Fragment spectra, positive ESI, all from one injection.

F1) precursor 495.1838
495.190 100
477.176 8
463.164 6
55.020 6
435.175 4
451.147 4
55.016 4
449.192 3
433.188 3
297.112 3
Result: No confident formula. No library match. Observed at 334 s.

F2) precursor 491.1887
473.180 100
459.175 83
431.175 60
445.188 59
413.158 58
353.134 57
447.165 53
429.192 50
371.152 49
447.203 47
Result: Best ion formula, uncertain: C25H31O10+. A better scan would help confirm this. Observed at 336 s.

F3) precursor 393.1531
393.154 100 precursor
315.123 15 C18H19O5+ (C2H6O3 lost)
333.136 11
375.139 11
287.127 10 C17H19O4+
273.111 10 C16H17O4+
361.127 9 C19H21O7+ (CH4O lost)
347.151 9
301.107 8 C17H17O5+ (C3H8O3 lost)
375.182 8
Result: Likely formula C20H24O8 ([M+H]+, ion C20H25O8+). Observed at 338 s.

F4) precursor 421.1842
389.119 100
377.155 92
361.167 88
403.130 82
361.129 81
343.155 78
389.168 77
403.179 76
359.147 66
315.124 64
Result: Likely formula C22H28O8 ([M+H]+, ion C22H29O8+). Observed at 333 s.

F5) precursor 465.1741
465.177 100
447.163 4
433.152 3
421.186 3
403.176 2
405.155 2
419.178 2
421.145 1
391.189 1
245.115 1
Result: Losses from the precursor: H2O to 447.163. No confident formula. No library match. Observed at 327 s.

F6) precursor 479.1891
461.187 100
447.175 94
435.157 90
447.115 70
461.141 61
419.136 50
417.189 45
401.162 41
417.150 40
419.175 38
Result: Composition C24H31O10+; not identified further. A better scan would help confirm this. Observed at 332 s.

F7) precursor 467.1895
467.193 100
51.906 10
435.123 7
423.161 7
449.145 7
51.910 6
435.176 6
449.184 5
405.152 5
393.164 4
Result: No confident formula. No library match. Observed at 330 s.

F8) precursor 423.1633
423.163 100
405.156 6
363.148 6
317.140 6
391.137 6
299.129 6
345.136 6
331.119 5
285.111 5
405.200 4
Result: Best ion formula, uncertain: C21H27O9+. Observed at 348 s.

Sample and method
Source given for the study: environmental samples
Instrument: Q Exactive
Study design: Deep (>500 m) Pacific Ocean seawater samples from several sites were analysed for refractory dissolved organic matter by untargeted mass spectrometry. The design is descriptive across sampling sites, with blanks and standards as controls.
Material: deep seawater dissolved organic matter
Setting: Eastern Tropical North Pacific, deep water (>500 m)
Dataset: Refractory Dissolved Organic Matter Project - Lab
